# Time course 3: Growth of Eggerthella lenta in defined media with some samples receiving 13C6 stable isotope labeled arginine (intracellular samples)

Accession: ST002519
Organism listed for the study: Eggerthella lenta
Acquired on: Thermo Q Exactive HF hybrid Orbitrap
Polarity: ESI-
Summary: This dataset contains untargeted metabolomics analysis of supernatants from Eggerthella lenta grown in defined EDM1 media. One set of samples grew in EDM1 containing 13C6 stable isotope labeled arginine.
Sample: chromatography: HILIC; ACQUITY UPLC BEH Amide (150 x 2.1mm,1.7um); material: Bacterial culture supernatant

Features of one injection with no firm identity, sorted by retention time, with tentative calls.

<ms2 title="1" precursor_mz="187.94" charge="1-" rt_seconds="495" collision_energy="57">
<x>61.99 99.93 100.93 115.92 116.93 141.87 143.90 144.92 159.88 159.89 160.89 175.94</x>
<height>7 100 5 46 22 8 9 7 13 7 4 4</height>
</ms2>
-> Likely inorganic or metal-containing ion. This scan alone may not settle the call. Confidence 0.78.

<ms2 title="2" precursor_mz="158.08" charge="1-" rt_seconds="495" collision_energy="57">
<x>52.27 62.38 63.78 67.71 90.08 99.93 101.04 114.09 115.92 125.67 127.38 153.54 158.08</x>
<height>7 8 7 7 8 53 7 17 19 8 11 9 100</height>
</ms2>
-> Ion formula probably C7H12NO3-. This scan alone may not settle the call.

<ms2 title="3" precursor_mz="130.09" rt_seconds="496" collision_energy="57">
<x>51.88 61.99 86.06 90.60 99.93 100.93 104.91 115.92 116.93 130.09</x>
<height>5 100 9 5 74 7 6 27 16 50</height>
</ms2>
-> Composition C6H12NO2-; not identified further. This scan alone may not settle the call. The spectrum may be mixed.

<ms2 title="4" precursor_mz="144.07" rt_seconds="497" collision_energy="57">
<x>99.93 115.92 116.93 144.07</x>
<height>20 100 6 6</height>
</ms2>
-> Ion formula probably C6H10NO3-. This scan alone may not settle the call.

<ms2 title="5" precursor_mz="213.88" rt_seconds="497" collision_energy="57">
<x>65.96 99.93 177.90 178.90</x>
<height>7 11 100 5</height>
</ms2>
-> Likely inorganic or metal-containing ion. This scan alone may not settle the call. Confidence 0.78.

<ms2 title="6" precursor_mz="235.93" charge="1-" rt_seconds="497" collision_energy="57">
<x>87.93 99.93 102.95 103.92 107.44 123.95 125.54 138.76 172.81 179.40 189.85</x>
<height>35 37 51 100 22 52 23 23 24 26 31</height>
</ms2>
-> Likely inorganic or metal-containing ion. This scan alone may not settle the call. Confidence 0.78.

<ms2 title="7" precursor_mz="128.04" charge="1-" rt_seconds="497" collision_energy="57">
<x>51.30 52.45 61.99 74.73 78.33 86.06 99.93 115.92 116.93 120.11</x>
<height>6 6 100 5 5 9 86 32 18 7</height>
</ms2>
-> Composition C5H6NO3-; not identified further. This scan alone may not settle the call.

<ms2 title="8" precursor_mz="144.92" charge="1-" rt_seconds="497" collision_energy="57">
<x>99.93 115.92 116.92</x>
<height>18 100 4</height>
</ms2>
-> Likely inorganic or metal-containing ion. This scan alone may not settle the call. Confidence 0.78.

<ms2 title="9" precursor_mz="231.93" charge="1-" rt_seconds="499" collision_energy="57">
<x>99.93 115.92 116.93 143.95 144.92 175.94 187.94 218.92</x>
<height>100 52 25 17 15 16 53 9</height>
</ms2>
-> Likely inorganic or metal-containing ion. This scan alone may not settle the call. Confidence 0.78.

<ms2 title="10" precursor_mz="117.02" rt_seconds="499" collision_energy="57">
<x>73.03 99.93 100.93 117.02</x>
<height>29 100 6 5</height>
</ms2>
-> Composition C4H5O4-; not identified further. This scan alone may not settle the call. The spectrum may be mixed.

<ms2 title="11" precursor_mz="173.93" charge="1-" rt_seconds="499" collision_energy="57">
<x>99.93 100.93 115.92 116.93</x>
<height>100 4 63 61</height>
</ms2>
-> Likely inorganic or metal-containing ion. This scan alone may not settle the call. Confidence 0.78.

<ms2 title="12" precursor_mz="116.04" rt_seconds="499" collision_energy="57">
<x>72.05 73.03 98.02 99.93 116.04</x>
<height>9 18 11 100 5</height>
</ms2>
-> Ion formula probably C4H6NO3-. This scan alone may not settle the call. The spectrum may be mixed.

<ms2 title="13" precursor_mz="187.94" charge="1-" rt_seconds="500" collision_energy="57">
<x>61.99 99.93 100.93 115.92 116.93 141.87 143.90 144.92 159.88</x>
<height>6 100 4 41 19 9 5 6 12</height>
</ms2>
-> Likely inorganic or metal-containing ion. This scan alone may not settle the call. Confidence 0.78.

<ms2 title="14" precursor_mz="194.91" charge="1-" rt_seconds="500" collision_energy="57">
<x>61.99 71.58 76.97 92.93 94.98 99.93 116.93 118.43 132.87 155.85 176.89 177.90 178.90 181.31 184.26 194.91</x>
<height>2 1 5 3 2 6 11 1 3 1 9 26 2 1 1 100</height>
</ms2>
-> Likely inorganic or metal-containing ion. This scan alone may not settle the call. Confidence 0.78.

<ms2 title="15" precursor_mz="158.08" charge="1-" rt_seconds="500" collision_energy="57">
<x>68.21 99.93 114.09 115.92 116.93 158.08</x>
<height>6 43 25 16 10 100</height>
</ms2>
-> Ion formula probably C7H12NO3-. This scan alone may not settle the call.

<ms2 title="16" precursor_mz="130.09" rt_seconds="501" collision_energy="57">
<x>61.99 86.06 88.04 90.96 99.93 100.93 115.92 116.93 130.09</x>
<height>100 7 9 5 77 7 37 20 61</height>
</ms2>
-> Composition C6H12NO2-; not identified further. This scan alone may not settle the call. The spectrum may be mixed.
